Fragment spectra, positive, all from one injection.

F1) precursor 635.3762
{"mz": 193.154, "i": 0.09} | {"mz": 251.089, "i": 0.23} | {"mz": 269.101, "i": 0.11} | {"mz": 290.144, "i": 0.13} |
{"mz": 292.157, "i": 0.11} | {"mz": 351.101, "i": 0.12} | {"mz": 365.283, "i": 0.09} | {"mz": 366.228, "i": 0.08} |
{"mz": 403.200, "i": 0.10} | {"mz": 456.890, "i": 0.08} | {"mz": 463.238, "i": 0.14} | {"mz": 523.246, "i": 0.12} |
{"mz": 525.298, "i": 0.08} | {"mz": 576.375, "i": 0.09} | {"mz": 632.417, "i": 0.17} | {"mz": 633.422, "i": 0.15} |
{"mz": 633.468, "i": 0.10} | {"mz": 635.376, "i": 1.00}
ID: Tentative composition C33H56NaO10+. A better scan would help confirm this. Retention 9.6 min.

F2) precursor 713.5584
{"mz": 168.081, "i": 0.11} C12H10N+ | {"mz": 184.074, "i": 1.00} C5H15NO4P+ | {"mz": 208.016, "i": 0.07} C9H7NO3P+ | {"mz": 325.263, "i": 0.08} |
{"mz": 333.169, "i": 0.09} | {"mz": 334.180, "i": 0.08} | {"mz": 371.243, "i": 0.09} | {"mz": 381.285, "i": 0.07} |
{"mz": 388.246, "i": 0.06} | {"mz": 463.308, "i": 0.08} | {"mz": 529.444, "i": 0.08} | {"mz": 546.305, "i": 0.09} |
{"mz": 575.526, "i": 0.09} | {"mz": 598.415, "i": 0.08} | {"mz": 655.426, "i": 0.07} | {"mz": 711.288, "i": 0.10} |
{"mz": 711.435, "i": 0.07} | {"mz": 713.558, "i": 0.44} C40H78N2O6P+ (precursor)
ID: Tentative composition C40H78N2O6P+. Retention 9.6 min.

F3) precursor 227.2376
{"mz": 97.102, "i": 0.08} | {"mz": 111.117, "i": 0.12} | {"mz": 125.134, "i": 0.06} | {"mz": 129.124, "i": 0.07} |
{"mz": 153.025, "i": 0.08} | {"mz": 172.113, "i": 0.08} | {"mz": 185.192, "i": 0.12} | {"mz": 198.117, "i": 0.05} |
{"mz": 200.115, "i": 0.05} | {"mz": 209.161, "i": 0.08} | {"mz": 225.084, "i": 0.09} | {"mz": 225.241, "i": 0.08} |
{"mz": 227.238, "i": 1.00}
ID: Tentative composition C15H31O+. Retention 9.6 min.

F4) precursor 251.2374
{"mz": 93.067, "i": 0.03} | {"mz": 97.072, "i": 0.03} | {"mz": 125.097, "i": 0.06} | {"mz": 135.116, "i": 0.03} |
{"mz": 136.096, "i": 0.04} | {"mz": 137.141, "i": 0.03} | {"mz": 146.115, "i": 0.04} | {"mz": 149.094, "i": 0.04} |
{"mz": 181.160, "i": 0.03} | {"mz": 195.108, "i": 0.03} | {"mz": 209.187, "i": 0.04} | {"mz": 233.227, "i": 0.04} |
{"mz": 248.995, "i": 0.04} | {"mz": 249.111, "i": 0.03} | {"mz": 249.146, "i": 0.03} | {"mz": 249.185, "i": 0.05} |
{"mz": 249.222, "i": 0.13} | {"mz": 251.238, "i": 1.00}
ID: Tentative composition C17H31O+. Retention 9.7 min.

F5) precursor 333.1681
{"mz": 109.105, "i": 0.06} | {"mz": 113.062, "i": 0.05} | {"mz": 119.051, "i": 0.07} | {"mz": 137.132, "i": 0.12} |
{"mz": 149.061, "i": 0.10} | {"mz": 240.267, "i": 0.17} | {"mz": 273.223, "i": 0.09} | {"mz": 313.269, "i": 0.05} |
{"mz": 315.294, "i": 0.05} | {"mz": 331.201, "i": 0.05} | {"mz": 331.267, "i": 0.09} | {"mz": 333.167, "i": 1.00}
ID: Tentative composition C19H25O5+. May be an in-source fragment. Retention 9.7 min.

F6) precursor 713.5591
{"mz": 124.078, "i": 0.08} | {"mz": 166.126, "i": 0.09} | {"mz": 184.074, "i": 1.00} C5H15NO4P+ | {"mz": 185.078, "i": 0.07} |
{"mz": 189.129, "i": 0.08} C13H17O+ | {"mz": 194.117, "i": 0.08} C11H16NO2+ | {"mz": 223.097, "i": 0.07} | {"mz": 292.173, "i": 0.09} |
{"mz": 306.169, "i": 0.07} | {"mz": 333.167, "i": 0.10} | {"mz": 334.164, "i": 0.09} | {"mz": 431.184, "i": 0.09} |
{"mz": 546.303, "i": 0.13} | {"mz": 546.907, "i": 0.09} | {"mz": 549.328, "i": 0.08} | {"mz": 710.422, "i": 0.11} |
{"mz": 710.467, "i": 0.11} | {"mz": 713.561, "i": 0.44} C40H78N2O6P+ (precursor)
ID: Tentative composition C40H78N2O6P+. Retention 9.7 min.

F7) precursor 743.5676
{"mz": 177.117, "i": 0.06} | {"mz": 184.073, "i": 1.00} C5H15NO4P+ | {"mz": 186.072, "i": 0.10} | {"mz": 207.136, "i": 0.06} C8H19N2O4+ |
{"mz": 325.274, "i": 0.07} C20H37O3+ | {"mz": 377.291, "i": 0.04} | {"mz": 397.167, "i": 0.06} | {"mz": 435.300, "i": 0.05} C21H44N2O5P+ |
{"mz": 445.297, "i": 0.06} | {"mz": 603.561, "i": 0.11} | {"mz": 674.455, "i": 0.06} | {"mz": 723.380, "i": 0.04} |
{"mz": 725.531, "i": 0.05} | {"mz": 733.147, "i": 0.05} | {"mz": 740.503, "i": 0.05} | {"mz": 741.511, "i": 0.07} |
{"mz": 741.560, "i": 0.14} | {"mz": 743.568, "i": 0.33} C41H80N2O7P+ (precursor)
ID: Likely the lipid SM 36:3;O3 (C41H79N2O7P, [M+H]+). Retention 9.7 min.

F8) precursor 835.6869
{"mz": 101.118, "i": 0.05} | {"mz": 124.999, "i": 0.07} | {"mz": 168.080, "i": 0.06} | {"mz": 184.074, "i": 1.00} C5H15NO4P+ |
{"mz": 185.077, "i": 0.07} | {"mz": 196.074, "i": 0.04} C6H15NO4P+ | {"mz": 202.131, "i": 0.05} | {"mz": 311.251, "i": 0.04} |
{"mz": 538.399, "i": 0.05} | {"mz": 551.292, "i": 0.05} | {"mz": 663.327, "i": 0.04} | {"mz": 832.473, "i": 0.05} |
{"mz": 832.522, "i": 0.07} | {"mz": 832.628, "i": 0.07} | {"mz": 833.499, "i": 0.05} | {"mz": 833.623, "i": 0.06} |
{"mz": 833.680, "i": 0.04} | {"mz": 835.692, "i": 0.28} C46H96N2O8P+ (precursor)
ID: Ion C46H96N2O8P+, likely [M+H]+ of C46H95N2O8P; structure open. Retention 9.7 min.

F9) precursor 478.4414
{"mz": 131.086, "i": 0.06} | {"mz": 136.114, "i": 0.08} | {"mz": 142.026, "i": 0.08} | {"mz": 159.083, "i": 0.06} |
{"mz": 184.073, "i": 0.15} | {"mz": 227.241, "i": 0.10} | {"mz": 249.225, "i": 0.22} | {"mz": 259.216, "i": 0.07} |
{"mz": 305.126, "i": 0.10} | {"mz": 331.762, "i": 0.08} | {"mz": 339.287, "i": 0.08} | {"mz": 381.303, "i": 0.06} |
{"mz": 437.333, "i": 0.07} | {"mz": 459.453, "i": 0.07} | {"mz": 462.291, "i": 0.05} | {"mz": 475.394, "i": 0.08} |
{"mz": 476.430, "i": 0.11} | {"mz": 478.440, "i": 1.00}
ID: Small ions: 136.114 C9H14N+, 131.086 C10H11+. Retention 9.8 min.

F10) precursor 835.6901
{"mz": 135.116, "i": 0.06} | {"mz": 144.067, "i": 0.06} C6H10NO3+ | {"mz": 184.074, "i": 1.00} C5H15NO4P+ | {"mz": 185.073, "i": 0.14} |
{"mz": 376.327, "i": 0.06} | {"mz": 479.268, "i": 0.04} | {"mz": 497.839, "i": 0.06} | {"mz": 521.340, "i": 0.06} |
{"mz": 536.330, "i": 0.07} | {"mz": 569.346, "i": 0.06} | {"mz": 653.474, "i": 0.05} | {"mz": 773.593, "i": 0.04} |
{"mz": 805.478, "i": 0.04} | {"mz": 831.851, "i": 0.04} | {"mz": 833.698, "i": 0.08} | {"mz": 835.687, "i": 0.22} C46H96N2O8P+ (precursor)
ID: Tentative composition C46H96N2O8P+. Retention 9.8 min.

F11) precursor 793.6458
{"mz": 124.999, "i": 0.05} C4HN2O3+ | {"mz": 150.071, "i": 0.04} | {"mz": 168.078, "i": 0.25} C5H15NO3P+ | {"mz": 184.074, "i": 1.00} C5H15NO4P+ |
{"mz": 185.079, "i": 0.08} | {"mz": 186.078, "i": 0.05} | {"mz": 406.343, "i": 0.03} | {"mz": 479.322, "i": 0.03} |
{"mz": 590.359, "i": 0.03} | {"mz": 705.927, "i": 0.03} | {"mz": 774.596, "i": 0.03} | {"mz": 790.483, "i": 0.03} |
{"mz": 790.589, "i": 0.04} | {"mz": 791.659, "i": 0.19} | {"mz": 793.646, "i": 0.19} C43H90N2O8P+ (precursor)
ID: Tentative composition C43H90N2O8P+. A better scan would help confirm this. Retention 9.8 min.

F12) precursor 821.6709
{"mz": 107.967, "i": 0.05} | {"mz": 168.078, "i": 0.07} C5H15NO3P+ | {"mz": 184.074, "i": 1.00} C5H15NO4P+ | {"mz": 185.076, "i": 0.06} |
{"mz": 251.123, "i": 0.05} | {"mz": 264.269, "i": 0.07} C18H34N+ | {"mz": 366.950, "i": 0.05} | {"mz": 381.299, "i": 0.09} |
{"mz": 465.297, "i": 0.06} C23H46O7P+ | {"mz": 497.254, "i": 0.05} | {"mz": 658.626, "i": 0.05} C40H85NO3P+ | {"mz": 817.515, "i": 0.05} |
{"mz": 818.479, "i": 0.06} | {"mz": 818.569, "i": 0.05} | {"mz": 819.528, "i": 0.05} | {"mz": 819.573, "i": 0.08} |
{"mz": 819.684, "i": 0.05} | {"mz": 821.677, "i": 0.20} C45H94N2O8P+ (precursor)
ID: Tentative composition C45H94N2O8P+. Retention 9.9 min.

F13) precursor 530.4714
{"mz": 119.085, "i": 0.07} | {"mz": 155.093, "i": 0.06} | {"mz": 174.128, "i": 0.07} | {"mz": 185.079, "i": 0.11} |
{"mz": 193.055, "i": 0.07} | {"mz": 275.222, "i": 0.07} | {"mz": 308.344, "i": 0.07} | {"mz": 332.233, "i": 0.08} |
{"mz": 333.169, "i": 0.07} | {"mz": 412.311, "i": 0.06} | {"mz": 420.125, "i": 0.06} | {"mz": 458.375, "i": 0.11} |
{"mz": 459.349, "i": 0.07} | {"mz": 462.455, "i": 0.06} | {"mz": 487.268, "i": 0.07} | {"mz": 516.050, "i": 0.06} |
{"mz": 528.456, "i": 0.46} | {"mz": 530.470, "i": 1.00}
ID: Small ions: 174.128 C12H16N+, 119.085 C9H11+. Retention 9.9 min.

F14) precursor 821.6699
{"mz": 93.054, "i": 0.05} C3H9O3+ | {"mz": 168.079, "i": 0.06} C5H15NO3P+ | {"mz": 184.075, "i": 1.00} | {"mz": 185.079, "i": 0.12} |
{"mz": 195.130, "i": 0.05} | {"mz": 282.271, "i": 0.05} | {"mz": 644.607, "i": 0.06} | {"mz": 657.604, "i": 0.05} |
{"mz": 657.666, "i": 0.06} | {"mz": 658.626, "i": 0.07} C40H85NO3P+ | {"mz": 678.428, "i": 0.05} | {"mz": 757.482, "i": 0.04} |
{"mz": 817.634, "i": 0.04} | {"mz": 818.517, "i": 0.05} | {"mz": 818.607, "i": 0.05} | {"mz": 819.520, "i": 0.07} |
{"mz": 819.642, "i": 0.07} | {"mz": 821.673, "i": 0.19} C45H94N2O8P+ (precursor)
ID: Ion C45H94N2O8P+, likely [M+NH4]+ of C45H90NO8P; structure open. Retention 10.0 min.

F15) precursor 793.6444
{"mz": 168.078, "i": 0.28} C5H15NO3P+ | {"mz": 169.078, "i": 0.05} | {"mz": 184.074, "i": 1.00} C5H15NO4P+ | {"mz": 185.076, "i": 0.06} |
{"mz": 337.097, "i": 0.03} | {"mz": 381.300, "i": 0.04} | {"mz": 479.306, "i": 0.03} | {"mz": 489.315, "i": 0.03} |
{"mz": 791.661, "i": 0.13} | {"mz": 793.639, "i": 0.25} C43H90N2O8P+ (precursor)
ID: Tentative composition C43H90N2O8P+. Retention 10.0 min.

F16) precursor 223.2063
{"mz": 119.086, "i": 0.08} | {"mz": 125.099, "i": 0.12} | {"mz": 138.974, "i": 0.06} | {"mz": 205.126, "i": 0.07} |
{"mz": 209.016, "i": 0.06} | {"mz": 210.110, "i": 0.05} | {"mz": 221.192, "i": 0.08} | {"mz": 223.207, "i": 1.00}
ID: Tentative composition C15H27O+. Retention 10.0 min.

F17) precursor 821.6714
{"mz": 104.106, "i": 0.07} C5H14NO+ | {"mz": 156.185, "i": 0.05} | {"mz": 168.080, "i": 0.10} C12H10N+ | {"mz": 184.074, "i": 1.00} C5H15NO4P+ |
{"mz": 185.077, "i": 0.13} | {"mz": 249.198, "i": 0.05} | {"mz": 260.235, "i": 0.06} | {"mz": 416.319, "i": 0.05} C26H42NO3+ |
{"mz": 549.338, "i": 0.07} | {"mz": 623.621, "i": 0.06} | {"mz": 637.444, "i": 0.05} | {"mz": 656.616, "i": 0.09} |
{"mz": 657.620, "i": 0.06} | {"mz": 806.599, "i": 0.05} | {"mz": 818.529, "i": 0.05} | {"mz": 819.597, "i": 0.07} |
{"mz": 819.672, "i": 0.06} | {"mz": 821.676, "i": 0.40} C45H94N2O8P+ (precursor)
ID: Tentative composition C45H94N2O8P+. Retention 10.0 min.

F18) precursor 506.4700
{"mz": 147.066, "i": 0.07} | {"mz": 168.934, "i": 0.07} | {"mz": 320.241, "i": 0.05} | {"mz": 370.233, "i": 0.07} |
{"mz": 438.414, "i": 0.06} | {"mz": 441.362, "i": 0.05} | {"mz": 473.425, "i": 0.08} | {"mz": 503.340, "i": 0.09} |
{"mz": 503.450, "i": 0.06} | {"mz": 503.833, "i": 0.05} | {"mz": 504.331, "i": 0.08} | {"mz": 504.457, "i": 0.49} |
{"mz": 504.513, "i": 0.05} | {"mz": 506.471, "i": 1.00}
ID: Candidate ion formulas, none certain: C36H60N+ (32% of fragment height). Retention 10.1 min.

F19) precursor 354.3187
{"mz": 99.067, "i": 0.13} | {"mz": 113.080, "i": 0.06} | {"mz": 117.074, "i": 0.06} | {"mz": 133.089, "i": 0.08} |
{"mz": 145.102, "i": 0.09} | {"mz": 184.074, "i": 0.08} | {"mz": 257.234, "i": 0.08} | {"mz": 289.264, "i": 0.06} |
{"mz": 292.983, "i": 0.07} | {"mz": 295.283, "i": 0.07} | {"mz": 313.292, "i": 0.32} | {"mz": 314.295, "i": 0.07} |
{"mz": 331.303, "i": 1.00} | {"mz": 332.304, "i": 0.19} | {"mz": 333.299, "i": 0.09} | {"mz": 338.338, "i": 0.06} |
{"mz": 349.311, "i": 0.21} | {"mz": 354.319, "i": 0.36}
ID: Small ions: 145.102 C11H13+. Retention 10.1 min.

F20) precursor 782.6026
{"mz": 123.119, "i": 0.06} | {"mz": 141.065, "i": 0.06} | {"mz": 144.079, "i": 0.06} | {"mz": 168.079, "i": 0.09} C5H15NO3P+ |
{"mz": 184.074, "i": 1.00} C5H15NO4P+ | {"mz": 185.077, "i": 0.09} | {"mz": 186.082, "i": 0.07} | {"mz": 190.109, "i": 0.06} |
{"mz": 325.275, "i": 0.08} C20H37O3+ | {"mz": 463.299, "i": 0.06} | {"mz": 465.315, "i": 0.07} C27H46O4P+ | {"mz": 466.327, "i": 0.06} C23H49NO6P+ |
{"mz": 502.297, "i": 0.06} C25H45NO7P+ | {"mz": 779.514, "i": 0.11} | {"mz": 779.610, "i": 0.09} | {"mz": 780.461, "i": 0.06} |
{"mz": 780.612, "i": 0.10} | {"mz": 782.601, "i": 0.14} C45H85NO7P+ (precursor)
ID: Tentative composition C45H85NO7P+. Retention 10.2 min.

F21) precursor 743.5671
{"mz": 124.996, "i": 0.07} | {"mz": 168.087, "i": 0.09} | {"mz": 184.074, "i": 1.00} C5H15NO4P+ | {"mz": 185.077, "i": 0.12} |
{"mz": 277.154, "i": 0.09} C15H21N2O3+ | {"mz": 379.176, "i": 0.07} | {"mz": 389.285, "i": 0.07} | {"mz": 399.233, "i": 0.10} |
{"mz": 432.257, "i": 0.06} | {"mz": 439.247, "i": 0.10} | {"mz": 534.375, "i": 0.07} | {"mz": 541.335, "i": 0.08} |
{"mz": 573.338, "i": 0.07} | {"mz": 713.502, "i": 0.07} | {"mz": 740.526, "i": 0.13} | {"mz": 741.515, "i": 0.09} |
{"mz": 741.599, "i": 0.08} | {"mz": 743.569, "i": 0.25} C41H80N2O7P+ (precursor)
ID: A weak lead: SM 36:3;O3, C41H79N2O7P, [M+H]+. Retention 10.2 min.

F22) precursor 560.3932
{"mz": 151.075, "i": 0.18} C9H11O2+ | {"mz": 179.069, "i": 0.48} | {"mz": 197.081, "i": 0.25} C10H13O4+ | {"mz": 236.130, "i": 0.08} C13H18NO3+ |
{"mz": 239.105, "i": 0.09} | {"mz": 273.104, "i": 0.07} | {"mz": 297.136, "i": 0.09} | {"mz": 311.169, "i": 0.11} |
{"mz": 322.156, "i": 0.07} | {"mz": 343.396, "i": 0.07} | {"mz": 391.208, "i": 0.13} C20H32NaO6+ | {"mz": 448.266, "i": 0.23} C23H39NNaO6+ |
{"mz": 451.232, "i": 0.08} | {"mz": 557.427, "i": 0.08} | {"mz": 557.494, "i": 0.13} | {"mz": 558.375, "i": 0.43} |
{"mz": 558.503, "i": 0.44} | {"mz": 560.390, "i": 1.00} C31H55NNaO6+ (precursor)
ID: Tentative composition C31H55NNaO6+. A better scan would help confirm this. Retention 10.2 min.

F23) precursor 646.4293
{"mz": 223.097, "i": 0.08} C12H15O4+ | {"mz": 228.137, "i": 0.08} C13H19NNaO+ | {"mz": 234.151, "i": 0.20} C14H20NO2+ | {"mz": 262.145, "i": 0.08} C15H20NO3+ |
{"mz": 280.155, "i": 0.11} | {"mz": 292.156, "i": 0.07} C16H22NO4+ | {"mz": 302.141, "i": 0.07} C17H20NO4+ | {"mz": 320.149, "i": 0.07} |
{"mz": 362.159, "i": 0.07} C17H25NNaO6+ | {"mz": 472.272, "i": 0.11} | {"mz": 474.282, "i": 0.10} C25H41NNaO6+ | {"mz": 534.303, "i": 0.12} C27H45NNaO8+ |
{"mz": 584.394, "i": 0.11} | {"mz": 585.392, "i": 0.13} | {"mz": 586.406, "i": 0.13} C33H57NNaO6+ | {"mz": 587.410, "i": 0.07} |
{"mz": 644.413, "i": 0.59} | {"mz": 646.429, "i": 1.00} C35H61NNaO8+ (precursor)
ID: Tentative composition C35H61NNaO8+. A better scan would help confirm this. Retention 10.2 min.

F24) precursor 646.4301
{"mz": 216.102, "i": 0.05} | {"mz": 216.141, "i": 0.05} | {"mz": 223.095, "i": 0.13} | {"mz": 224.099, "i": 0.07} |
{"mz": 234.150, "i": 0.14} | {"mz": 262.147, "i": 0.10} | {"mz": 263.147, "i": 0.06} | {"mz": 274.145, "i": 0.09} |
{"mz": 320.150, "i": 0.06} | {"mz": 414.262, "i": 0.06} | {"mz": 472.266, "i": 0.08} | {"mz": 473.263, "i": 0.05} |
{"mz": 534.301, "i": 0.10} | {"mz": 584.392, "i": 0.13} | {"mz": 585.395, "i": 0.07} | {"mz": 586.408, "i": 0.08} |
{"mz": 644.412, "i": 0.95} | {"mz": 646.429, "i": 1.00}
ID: Tentative composition C35H61NNaO8+. A better scan would help confirm this. Retention 10.3 min.

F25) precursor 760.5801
{"mz": 168.080, "i": 0.16} C5H15NO3P+ | {"mz": 184.074, "i": 1.00} C5H15NO4P+ | {"mz": 185.079, "i": 0.13} | {"mz": 323.107, "i": 0.09} |
{"mz": 477.323, "i": 0.16} | {"mz": 480.317, "i": 0.10} | {"mz": 509.302, "i": 0.09} | {"mz": 531.304, "i": 0.11} |
{"mz": 588.350, "i": 0.08} | {"mz": 591.306, "i": 0.08} | {"mz": 630.358, "i": 0.09} | {"mz": 647.441, "i": 0.10} |
{"mz": 703.448, "i": 0.08} | {"mz": 757.509, "i": 0.15} | {"mz": 758.010, "i": 0.14} | {"mz": 758.525, "i": 0.15} |
{"mz": 758.557, "i": 0.17} | {"mz": 760.583, "i": 0.63} C42H83NO8P+ (precursor)
ID: Ion C42H83NO8P+, likely [M+H]+ of C42H82NO8P; structure open. Class: Glycerophospholipids. Retention 10.3 min.

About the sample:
Source: Tunicata
Acquired on: Bruker Maxis qTOF
Preparation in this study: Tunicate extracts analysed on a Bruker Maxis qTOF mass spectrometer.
Study design: Extracts of South African tunicates were profiled by LC-MS/MS for molecular networking. The runs are individual collected specimens with no designed comparison.
Method: Bruker Maxis qTOF
Setting: South Africa marine collection
Material: tunicate extract
Title: South African Tunicate Collection
